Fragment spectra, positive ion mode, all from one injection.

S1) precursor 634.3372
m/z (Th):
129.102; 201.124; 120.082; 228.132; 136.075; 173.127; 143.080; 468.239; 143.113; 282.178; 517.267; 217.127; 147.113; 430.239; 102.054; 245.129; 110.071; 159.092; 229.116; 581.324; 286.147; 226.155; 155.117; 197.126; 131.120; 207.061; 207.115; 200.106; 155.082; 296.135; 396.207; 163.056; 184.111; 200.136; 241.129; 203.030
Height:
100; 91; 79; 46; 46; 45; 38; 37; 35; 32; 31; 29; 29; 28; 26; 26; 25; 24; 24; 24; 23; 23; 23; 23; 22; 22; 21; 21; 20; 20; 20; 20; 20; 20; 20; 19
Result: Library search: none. Formula: undetermined. By mass alone: 110.071 C5H8N3+, 102.054 C4H8NO2+. tR 4.7 min.

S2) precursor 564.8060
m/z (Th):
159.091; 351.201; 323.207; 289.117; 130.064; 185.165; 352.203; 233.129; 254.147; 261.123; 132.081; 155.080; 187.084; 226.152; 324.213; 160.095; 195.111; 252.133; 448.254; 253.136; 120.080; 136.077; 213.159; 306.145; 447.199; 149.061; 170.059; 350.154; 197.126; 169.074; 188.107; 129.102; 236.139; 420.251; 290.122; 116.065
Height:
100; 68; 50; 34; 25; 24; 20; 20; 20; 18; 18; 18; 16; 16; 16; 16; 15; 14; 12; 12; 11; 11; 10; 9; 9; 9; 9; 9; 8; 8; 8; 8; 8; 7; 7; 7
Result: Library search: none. Formula: undetermined. By mass alone: 159.091 C10H11N2+, 132.081 C9H10N+, 130.064 C9H8N+. tR 4.9 min.

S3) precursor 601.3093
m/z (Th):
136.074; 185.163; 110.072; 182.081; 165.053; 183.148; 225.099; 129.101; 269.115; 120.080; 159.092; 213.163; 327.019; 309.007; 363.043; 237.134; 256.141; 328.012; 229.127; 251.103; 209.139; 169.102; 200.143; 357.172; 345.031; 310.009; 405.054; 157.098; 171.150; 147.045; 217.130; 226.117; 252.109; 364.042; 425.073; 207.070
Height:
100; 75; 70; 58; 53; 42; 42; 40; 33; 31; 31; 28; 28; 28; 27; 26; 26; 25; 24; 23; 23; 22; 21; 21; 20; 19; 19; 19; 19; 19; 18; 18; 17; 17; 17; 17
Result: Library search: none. Formula: undetermined. By mass alone: 169.102 C13H13+. tR 4.6 min.

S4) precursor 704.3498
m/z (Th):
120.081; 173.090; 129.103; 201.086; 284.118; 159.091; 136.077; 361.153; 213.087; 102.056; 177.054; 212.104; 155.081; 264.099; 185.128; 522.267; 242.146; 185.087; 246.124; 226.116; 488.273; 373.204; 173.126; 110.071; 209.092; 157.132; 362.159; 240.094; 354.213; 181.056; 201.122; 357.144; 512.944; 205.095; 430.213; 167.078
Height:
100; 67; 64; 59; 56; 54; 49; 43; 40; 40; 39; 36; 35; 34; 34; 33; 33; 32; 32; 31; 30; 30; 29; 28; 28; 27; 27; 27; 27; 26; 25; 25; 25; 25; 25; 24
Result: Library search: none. Formula: undetermined. By mass alone: 159.091 C10H11N2+, 102.056 C4H8NO2+. tR 4.8 min.

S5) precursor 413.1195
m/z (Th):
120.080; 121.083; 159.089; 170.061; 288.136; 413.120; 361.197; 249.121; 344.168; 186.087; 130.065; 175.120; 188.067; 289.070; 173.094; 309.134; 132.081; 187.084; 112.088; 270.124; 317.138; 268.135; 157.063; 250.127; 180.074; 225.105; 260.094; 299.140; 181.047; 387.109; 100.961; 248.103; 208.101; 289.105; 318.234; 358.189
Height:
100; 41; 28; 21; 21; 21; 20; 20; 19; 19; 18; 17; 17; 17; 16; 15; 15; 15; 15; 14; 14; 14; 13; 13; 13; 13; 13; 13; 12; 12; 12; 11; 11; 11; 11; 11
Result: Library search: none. Formula: undetermined. By mass alone: 132.081 C9H10N+, 130.065 C9H8N+. tR 4.9 min.

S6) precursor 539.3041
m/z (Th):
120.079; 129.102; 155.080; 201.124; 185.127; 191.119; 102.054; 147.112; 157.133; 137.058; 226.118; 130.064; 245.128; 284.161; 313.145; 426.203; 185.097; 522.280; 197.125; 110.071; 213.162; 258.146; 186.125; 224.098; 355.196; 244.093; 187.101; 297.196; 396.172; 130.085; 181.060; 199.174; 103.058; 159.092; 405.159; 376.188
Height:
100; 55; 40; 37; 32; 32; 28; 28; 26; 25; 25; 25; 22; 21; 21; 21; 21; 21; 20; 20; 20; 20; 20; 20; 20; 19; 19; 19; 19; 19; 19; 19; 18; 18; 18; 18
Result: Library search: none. Formula: undetermined. Mass differences fit NH3 to 522.280. By mass alone: 147.112 C6H15N2O2+, 130.064 C9H8N+, 110.071 C5H8N3+, 102.054 C4H8NO2+. tR 4.9 min.

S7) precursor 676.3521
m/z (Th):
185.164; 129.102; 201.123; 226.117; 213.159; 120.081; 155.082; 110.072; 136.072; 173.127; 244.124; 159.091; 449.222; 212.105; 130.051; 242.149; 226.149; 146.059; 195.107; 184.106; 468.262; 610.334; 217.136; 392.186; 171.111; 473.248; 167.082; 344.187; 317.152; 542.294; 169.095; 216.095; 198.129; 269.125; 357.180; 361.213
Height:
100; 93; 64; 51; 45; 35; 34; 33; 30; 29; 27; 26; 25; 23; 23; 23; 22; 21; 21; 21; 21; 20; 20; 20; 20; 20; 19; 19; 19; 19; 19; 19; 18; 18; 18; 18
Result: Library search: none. Formula: undetermined. By mass alone: 159.091 C10H11N2+, 130.051 C5H8NO3+. tR 4.7 min.

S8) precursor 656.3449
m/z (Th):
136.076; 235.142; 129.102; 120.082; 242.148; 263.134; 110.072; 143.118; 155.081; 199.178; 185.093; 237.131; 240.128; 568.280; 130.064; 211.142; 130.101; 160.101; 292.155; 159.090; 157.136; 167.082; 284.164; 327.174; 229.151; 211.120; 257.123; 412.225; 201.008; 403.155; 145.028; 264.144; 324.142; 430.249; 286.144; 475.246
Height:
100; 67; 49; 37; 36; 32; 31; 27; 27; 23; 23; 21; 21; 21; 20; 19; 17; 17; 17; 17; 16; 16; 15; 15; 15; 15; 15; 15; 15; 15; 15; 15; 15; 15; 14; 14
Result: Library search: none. Formula: undetermined. By mass alone: 143.118 C7H15N2O+, 136.076 C8H10NO+. tR 4.9 min.

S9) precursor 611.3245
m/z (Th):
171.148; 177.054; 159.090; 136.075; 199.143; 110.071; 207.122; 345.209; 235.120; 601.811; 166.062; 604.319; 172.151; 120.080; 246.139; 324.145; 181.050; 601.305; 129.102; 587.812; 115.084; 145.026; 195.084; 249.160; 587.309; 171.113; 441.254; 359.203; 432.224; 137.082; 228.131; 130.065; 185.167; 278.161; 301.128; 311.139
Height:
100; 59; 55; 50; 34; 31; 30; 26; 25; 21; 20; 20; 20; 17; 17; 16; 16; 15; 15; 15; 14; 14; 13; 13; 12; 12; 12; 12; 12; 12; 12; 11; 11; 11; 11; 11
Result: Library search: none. Formula: undetermined. By mass alone: 130.065 C9H8N+. tR 4.7 min.

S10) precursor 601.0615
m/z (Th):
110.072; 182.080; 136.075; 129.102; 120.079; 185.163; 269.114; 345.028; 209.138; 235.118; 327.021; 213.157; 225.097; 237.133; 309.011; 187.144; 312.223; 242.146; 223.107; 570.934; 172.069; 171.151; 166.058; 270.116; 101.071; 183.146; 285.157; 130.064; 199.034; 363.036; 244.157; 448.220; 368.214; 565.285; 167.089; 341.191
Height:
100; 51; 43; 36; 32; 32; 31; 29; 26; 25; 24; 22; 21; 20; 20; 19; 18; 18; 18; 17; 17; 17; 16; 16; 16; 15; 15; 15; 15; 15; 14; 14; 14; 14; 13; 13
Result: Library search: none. Formula: undetermined. By mass alone: 101.071 C4H9N2O+. tR 4.7 min.

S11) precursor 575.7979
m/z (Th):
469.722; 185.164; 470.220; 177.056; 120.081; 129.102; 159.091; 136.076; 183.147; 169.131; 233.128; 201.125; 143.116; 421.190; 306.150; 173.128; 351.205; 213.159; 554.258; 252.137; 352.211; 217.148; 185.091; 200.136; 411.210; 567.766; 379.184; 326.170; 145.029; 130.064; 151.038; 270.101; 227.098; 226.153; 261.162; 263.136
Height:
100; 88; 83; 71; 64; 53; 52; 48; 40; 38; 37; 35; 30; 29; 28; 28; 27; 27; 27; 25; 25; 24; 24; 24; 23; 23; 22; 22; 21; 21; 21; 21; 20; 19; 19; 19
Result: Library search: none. Formula: undetermined. By mass alone: 159.091 C10H11N2+, 136.076 C8H10NO+. tR 4.9 min.

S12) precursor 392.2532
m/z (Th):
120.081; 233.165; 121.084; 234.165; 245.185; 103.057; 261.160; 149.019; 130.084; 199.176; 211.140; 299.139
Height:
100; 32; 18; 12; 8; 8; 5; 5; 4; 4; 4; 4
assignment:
-; C14H21N2O+; -; -; C12H25N2O3+; -; C15H21N2O2+; -; -; -; -; -
Result: [M+H]+ of C21H33N3O4; a weak lead is Phe-Ile-Leu, CCC(C)C(NC(=O)C(N)Cc1ccccc1)C(=O)NC(CC(C)C)C(=O)O or something close to it. Likely class: Polypeptides. tR 4.7 min.

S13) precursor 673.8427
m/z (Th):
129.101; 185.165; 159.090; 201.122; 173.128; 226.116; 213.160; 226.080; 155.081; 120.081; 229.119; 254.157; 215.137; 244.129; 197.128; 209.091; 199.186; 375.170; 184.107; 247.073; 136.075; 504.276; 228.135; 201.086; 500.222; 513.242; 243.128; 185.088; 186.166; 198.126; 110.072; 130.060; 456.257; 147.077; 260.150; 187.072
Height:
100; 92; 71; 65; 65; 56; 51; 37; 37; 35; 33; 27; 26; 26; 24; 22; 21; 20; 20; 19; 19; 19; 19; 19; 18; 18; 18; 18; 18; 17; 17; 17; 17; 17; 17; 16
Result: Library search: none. Formula: undetermined. tR 4.7 min.

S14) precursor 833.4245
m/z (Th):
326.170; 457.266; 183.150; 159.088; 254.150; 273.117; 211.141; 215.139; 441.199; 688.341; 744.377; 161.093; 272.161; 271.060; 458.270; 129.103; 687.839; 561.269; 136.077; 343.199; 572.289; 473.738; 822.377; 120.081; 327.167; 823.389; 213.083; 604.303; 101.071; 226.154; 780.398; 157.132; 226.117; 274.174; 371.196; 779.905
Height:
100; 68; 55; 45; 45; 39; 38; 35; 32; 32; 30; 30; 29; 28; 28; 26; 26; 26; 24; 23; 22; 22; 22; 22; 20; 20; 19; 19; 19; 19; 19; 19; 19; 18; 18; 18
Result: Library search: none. Formula: undetermined. By mass alone: 101.071 C4H9N2O+. tR 4.6 min.

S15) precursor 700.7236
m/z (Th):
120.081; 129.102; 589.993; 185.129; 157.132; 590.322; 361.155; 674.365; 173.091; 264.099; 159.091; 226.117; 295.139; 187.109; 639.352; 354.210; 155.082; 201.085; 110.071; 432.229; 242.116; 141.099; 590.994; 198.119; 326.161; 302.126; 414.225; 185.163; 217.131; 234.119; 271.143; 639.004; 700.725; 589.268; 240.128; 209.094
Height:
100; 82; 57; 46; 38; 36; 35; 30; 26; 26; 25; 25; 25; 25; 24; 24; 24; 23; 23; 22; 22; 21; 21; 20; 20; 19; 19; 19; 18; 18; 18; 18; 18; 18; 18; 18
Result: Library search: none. Formula: undetermined. By mass alone: 159.091 C10H11N2+, 110.071 C5H8N3+. tR 4.8 min.

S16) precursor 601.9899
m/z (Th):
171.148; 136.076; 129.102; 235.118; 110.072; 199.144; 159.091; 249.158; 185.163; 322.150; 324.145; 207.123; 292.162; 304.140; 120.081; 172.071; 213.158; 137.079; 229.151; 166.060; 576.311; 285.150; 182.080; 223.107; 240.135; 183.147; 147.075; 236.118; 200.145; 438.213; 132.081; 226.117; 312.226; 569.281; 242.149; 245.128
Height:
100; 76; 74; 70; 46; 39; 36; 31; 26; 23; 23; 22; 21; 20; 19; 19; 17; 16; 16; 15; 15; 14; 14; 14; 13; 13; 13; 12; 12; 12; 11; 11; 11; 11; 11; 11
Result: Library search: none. Formula: undetermined. By mass alone: 172.071 C6H10N3O3+, 159.091 C10H11N2+, 147.075 C5H11N2O3+, 132.081 C9H10N+. tR 4.7 min.

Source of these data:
Species: Mus musculus
Mass spectrometer: maXis
Preparation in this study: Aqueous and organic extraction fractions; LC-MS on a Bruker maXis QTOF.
Sample: extract: aqueous
Study: Mouse dataset
